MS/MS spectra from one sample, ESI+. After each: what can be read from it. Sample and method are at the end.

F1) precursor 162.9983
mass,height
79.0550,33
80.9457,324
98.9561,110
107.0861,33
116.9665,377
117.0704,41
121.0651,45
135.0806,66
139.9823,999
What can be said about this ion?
Likely inorganic or metal-containing ion. A better scan would help confirm this. Retention time: 2.0 min.

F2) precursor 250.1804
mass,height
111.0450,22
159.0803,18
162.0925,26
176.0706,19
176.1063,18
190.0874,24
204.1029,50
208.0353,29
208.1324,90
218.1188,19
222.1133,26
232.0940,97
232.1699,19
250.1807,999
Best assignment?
Ion C15H24NO2+, likely [M+H]+ of C15H23NO2; structure open. Retention time: 2.0 min.

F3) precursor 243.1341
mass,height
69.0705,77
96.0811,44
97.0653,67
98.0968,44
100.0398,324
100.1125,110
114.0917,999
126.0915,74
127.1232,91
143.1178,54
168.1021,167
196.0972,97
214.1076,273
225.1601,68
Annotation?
Ion formula probably C11H19N2O4+. Retention time: 2.0 min.
Peaks:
  69.0705 = C5H9+
  96.0811 = C6H10N+
  97.0653 = C6H9O+
  98.0968 = C6H12N+
  100.0398 = C4H6NO2+
  100.1125 = C6H14N+
  114.0917 = C6H12NO+
  126.0915 = C7H12NO+
  127.1232 = C7H15N2+
  143.1178 = C7H15N2O+
  168.1021 = C9H14NO2+
  196.0972 = C10H14NO3+
  214.1076 = C10H16NO4+

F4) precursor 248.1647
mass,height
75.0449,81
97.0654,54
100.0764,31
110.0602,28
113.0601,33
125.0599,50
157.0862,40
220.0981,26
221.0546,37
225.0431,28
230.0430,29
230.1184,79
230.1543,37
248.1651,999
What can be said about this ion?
Ion C15H22NO2+, likely [M+H]+ of C15H21NO2; structure open. Retention time: 2.0 min.
Ranked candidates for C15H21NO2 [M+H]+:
  Meperidine, CCOC(=O)C1(c2ccccc2)CCN(C)CC1: 0.15
  Desmethylprodine, CCC(=O)OC1(c2ccccc2)CCN(C)CC1: 0.03
  none of these: 0.82
Peaks:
  75.0449 = C3H7O2+
  97.0654 = C6H9O+
  100.0764 = C5H10NO+
  110.0602 = C6H8NO+
  113.0601 = C6H9O2+
  125.0599 = C7H9O2+
  230.1543 = C15H20NO+
  248.1651 = C15H22NO2+ (precursor)

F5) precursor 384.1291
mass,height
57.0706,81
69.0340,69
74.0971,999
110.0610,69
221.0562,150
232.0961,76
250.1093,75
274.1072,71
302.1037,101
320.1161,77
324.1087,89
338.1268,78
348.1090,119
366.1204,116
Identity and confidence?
The ion is C17H22NO9+. A better scan would help confirm this. Retention time: 2.0 min.
Peaks:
  57.0706 = C4H9+
  69.0340 = C4H5O+
  74.0971 = C4H12N+
  110.0610 = C6H8NO+
  274.1072 = C15H16NO4+
  302.1037 = C16H16NO5+
  324.1087 = C15H18NO7+
  348.1090 = C17H18NO7+
  366.1204 = C17H20NO8+

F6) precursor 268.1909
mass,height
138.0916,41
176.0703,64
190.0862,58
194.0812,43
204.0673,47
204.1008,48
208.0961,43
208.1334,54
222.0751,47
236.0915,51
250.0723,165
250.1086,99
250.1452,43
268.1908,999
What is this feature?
Ion formula probably C15H26NO3+. Retention time: 2.0 min.

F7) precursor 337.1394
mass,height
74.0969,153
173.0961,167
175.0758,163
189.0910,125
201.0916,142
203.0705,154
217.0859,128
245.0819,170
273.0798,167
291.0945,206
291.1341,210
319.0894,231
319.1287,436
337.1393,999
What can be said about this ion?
Ion C16H21N2O6+, likely [M+H]+ of C16H20N2O6; structure open. A better scan would help confirm this. Retention time: 2.0 min.
Peaks:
  74.0969 = C4H12N+
  173.0961 = C12H13O+
  175.0758 = C11H11O2+
  189.0910 = C12H13O2+
  201.0916 = C13H13O2+
  203.0705 = C12H11O3+
  217.0859 = C13H13O3+
  245.0819 = C14H13O4+
  291.1341 = C15H19N2O4+
  337.1393 = C16H21N2O6+ (precursor)

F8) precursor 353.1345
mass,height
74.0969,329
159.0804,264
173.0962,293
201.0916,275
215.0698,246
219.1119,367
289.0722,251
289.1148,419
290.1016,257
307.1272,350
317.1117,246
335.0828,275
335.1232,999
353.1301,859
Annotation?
Ion formula probably C16H21N2O7+. Retention time: 2.0 min.

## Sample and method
Source given for the study: environmental samples
Instrument: Q Exactive HF
Preparation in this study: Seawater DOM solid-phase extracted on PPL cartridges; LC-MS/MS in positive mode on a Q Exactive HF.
Method: LC-MS/MS positive mode, Q Exactive HF
Setting: incubation experiment E2
Material: seawater dissolved organic matter
Extract: PPL solid-phase extraction
Study: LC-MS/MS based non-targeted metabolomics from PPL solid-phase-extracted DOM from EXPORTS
Tags: DOM, LC-MS/MS
